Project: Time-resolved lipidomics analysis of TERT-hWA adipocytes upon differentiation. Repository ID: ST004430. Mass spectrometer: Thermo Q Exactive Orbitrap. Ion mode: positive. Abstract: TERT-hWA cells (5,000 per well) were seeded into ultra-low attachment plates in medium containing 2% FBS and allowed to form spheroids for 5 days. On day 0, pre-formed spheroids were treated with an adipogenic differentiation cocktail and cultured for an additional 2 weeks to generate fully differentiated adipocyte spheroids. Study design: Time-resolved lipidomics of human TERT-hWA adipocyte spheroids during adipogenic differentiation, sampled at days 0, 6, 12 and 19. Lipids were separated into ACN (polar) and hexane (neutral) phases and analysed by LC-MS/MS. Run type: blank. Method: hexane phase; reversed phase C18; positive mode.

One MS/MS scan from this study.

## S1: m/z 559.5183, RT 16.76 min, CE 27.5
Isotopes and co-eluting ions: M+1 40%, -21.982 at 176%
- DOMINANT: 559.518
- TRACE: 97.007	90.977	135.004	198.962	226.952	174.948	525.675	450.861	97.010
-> Ion formula C34H68N2NaO2+; adduct and structure open. Another ion of the same compound would help confirm this.
